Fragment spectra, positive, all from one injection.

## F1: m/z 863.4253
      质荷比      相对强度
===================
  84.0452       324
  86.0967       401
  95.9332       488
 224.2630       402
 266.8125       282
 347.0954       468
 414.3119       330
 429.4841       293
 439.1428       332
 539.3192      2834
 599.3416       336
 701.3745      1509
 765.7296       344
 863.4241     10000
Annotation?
Precursor loses C6H10O5 to 701.3745. By mass alone: 86.0967 C5H12N+. No formula scored well. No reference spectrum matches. tR 10.6 min.

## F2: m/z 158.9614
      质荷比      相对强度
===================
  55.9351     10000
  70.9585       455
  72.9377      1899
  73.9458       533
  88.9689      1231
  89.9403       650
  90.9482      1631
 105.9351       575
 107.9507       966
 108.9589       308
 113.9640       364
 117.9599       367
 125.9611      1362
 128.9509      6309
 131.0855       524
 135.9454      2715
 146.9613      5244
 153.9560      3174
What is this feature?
Likely inorganic or metal-containing ion. Confidence 0.80. tR 10.7 min.

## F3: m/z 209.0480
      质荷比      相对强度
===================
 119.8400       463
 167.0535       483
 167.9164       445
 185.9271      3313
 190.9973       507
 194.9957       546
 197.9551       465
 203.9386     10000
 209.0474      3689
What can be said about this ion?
Likely inorganic or metal-containing ion. Confidence 0.80. tR 10.7 min.

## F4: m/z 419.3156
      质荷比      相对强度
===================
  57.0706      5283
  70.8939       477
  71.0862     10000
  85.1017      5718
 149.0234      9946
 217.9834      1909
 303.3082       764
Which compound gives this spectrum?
Formula candidates: C26H43O4+, score 0.79. If right, neutral C26H42O4, [M+H]+. If C26H43O4+: fragments: 149.0234 C8H5O3+, 85.1017 C6H13+, 71.0862 C5H11+, 57.0706 C4H9+. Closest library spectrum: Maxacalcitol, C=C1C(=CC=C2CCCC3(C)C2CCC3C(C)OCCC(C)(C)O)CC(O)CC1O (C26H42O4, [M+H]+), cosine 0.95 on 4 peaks; too weak to name it. tR 10.7 min.

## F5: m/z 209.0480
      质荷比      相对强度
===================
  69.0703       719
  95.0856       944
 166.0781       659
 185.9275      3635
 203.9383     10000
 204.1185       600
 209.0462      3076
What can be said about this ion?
Likely inorganic or metal-containing ion. Confidence 0.80. tR 10.8 min.

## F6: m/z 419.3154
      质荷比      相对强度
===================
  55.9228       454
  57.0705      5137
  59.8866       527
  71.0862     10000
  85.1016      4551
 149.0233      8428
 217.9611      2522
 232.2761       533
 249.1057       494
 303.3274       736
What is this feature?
By mass alone: 85.1016 C6H13+, 71.0862 C5H11+. No formula scored well. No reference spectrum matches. tR 10.8 min.

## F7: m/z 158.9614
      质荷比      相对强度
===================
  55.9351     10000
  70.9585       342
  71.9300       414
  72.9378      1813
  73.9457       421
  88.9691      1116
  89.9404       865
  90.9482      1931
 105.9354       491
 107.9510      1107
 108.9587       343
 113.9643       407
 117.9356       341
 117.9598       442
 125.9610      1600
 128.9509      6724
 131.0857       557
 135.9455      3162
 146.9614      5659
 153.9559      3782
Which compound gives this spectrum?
Likely inorganic or metal-containing ion. Confidence 0.80. tR 10.8 min.

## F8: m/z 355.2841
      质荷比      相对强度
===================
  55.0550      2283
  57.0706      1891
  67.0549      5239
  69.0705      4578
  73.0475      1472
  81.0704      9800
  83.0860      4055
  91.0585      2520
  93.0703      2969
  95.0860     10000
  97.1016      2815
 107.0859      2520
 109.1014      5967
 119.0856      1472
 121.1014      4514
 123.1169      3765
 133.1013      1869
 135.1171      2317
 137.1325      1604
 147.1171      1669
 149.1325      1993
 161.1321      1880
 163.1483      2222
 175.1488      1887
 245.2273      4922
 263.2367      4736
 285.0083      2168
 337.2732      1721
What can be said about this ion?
Main product ions: 245.2273 C18H29+, 109.1014 C8H13+, 95.0860 C7H11+, 81.0704 C6H9+, 69.0705 C5H9+, 67.0549 C5H7+. C21H39O4+; most likely C21H38O4 as [M+H]+. No structure assigned. Confidence 0.96. tR 10.8 min.

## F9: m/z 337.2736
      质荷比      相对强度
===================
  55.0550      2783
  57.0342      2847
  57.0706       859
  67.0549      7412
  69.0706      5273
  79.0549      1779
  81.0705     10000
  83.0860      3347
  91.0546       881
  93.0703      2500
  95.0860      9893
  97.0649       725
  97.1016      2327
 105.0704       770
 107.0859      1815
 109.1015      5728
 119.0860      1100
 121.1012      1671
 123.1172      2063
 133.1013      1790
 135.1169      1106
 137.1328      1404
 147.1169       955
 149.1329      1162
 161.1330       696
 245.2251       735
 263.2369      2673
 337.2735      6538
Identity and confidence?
Main product ions: 95.0860 C7H11+, 81.0705 C6H9+, 67.0549 C5H7+. Likely the lipid MG 18:2 (C21H38O4, [M+H-H2O]+). Confidence 0.70. tR 10.8 min.

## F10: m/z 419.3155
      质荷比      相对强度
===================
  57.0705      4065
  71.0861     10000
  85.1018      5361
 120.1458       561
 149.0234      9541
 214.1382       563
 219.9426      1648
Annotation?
Formula candidates: C26H43O4+, score 0.80. If right, neutral C26H42O4, [M+H]+. If C26H43O4+: fragments: 149.0234 C8H5O3+, 85.1018 C6H13+, 71.0861 C5H11+, 57.0705 C4H9+. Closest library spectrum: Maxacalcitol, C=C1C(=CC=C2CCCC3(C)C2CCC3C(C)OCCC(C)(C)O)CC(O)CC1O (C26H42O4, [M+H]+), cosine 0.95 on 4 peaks; too weak to name it. tR 10.9 min.

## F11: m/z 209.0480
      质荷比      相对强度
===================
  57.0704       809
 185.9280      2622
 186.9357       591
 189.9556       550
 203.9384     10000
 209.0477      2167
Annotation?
Likely inorganic or metal-containing ion. A better scan would help confirm this. Confidence 0.78. tR 11.0 min.

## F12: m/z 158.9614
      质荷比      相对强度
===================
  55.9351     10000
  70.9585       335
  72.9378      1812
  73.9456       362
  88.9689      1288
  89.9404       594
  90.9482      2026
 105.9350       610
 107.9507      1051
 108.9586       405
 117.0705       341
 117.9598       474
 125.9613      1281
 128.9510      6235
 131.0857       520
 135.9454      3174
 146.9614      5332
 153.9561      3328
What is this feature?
Likely inorganic or metal-containing ion. Confidence 0.80. tR 11.0 min.

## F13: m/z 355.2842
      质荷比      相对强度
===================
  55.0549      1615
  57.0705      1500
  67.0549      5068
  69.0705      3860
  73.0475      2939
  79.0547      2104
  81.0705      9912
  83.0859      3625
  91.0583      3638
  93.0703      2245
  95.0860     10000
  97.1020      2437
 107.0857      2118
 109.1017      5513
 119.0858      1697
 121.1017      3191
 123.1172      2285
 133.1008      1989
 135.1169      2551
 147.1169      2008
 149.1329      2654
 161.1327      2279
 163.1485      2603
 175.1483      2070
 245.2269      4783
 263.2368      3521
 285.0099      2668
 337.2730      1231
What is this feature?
Fragments: 109.1017 C8H13+, 95.0860 C7H11+, 81.0705 C6H9+. C21H39O4+; most likely C21H38O4 as [M+H]+. No structure assigned. Confidence 0.96. tR 11.0 min.

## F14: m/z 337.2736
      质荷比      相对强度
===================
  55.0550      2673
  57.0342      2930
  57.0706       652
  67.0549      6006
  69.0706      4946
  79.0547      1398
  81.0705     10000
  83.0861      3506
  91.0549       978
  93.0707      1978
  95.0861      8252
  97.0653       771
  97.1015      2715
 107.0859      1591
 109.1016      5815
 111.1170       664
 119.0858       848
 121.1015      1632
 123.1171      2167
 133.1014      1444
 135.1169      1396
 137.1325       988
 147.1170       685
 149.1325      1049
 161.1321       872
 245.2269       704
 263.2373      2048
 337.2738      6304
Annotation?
Fragments: 109.1016 C8H13+, 95.0861 C7H11+, 81.0705 C6H9+, 67.0549 C5H7+. Likely the lipid MG 18:2 (C21H38O4, [M+H-H2O]+). Confidence 0.70. tR 11.0 min.

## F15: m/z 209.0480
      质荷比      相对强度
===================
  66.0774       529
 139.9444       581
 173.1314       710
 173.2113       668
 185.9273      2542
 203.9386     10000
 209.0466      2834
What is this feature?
Likely inorganic or metal-containing ion. A better scan would help confirm this. Confidence 0.78. tR 11.1 min.

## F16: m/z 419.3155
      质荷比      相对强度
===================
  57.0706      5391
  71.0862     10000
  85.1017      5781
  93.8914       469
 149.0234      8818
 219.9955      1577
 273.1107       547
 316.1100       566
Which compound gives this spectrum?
Formula candidates: C26H43O4+, score 0.81. If right, neutral C26H42O4, [M+H]+. If C26H43O4+: assigned ions: 149.0234 C8H5O3+, 85.1017 C6H13+, 71.0862 C5H11+, 57.0706 C4H9+. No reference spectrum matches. tR 11.2 min.

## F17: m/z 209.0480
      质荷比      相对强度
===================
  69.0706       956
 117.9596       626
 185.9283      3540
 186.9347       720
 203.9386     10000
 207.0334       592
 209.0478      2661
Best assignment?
Likely inorganic or metal-containing ion. Confidence 0.80. tR 11.2 min.

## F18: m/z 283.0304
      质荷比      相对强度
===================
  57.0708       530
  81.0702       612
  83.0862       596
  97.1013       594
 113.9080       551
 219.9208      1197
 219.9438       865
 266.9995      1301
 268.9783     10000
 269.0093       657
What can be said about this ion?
Likely iron adduct ion: FeC8H19O5S+. Confidence 0.52. tR 11.2 min.

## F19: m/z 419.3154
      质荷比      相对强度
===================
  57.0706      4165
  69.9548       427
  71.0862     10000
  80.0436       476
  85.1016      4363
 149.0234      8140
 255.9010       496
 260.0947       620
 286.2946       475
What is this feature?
By mass alone: 149.0234 C8H5O3+, 85.1016 C6H13+, 71.0862 C5H11+. Commonly read as 149.0234 (phthalate), though other structures fit. Formula candidates: C26H43O4+, score 0.85. If right, neutral C26H42O4, [M+H]+. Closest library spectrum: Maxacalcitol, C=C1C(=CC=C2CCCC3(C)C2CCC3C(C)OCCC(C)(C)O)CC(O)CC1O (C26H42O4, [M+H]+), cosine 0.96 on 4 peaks; too weak to name it. tR 11.3 min.

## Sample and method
Organism: Nostoc punctiforme PCC 73102
Acquired on: Q Exactive HF
Study design: Twenty cyanobacterial strains were grown in shaking flasks to build reference metabolomes for microbeMASST. Supernatants were extracted by solid phase extraction and cell pellets with 80% methanol, so each strain is measured in two extract types.
This injection: extract: 80% methanol; setting: shaking flask culture; material: cell pellet
Dataset: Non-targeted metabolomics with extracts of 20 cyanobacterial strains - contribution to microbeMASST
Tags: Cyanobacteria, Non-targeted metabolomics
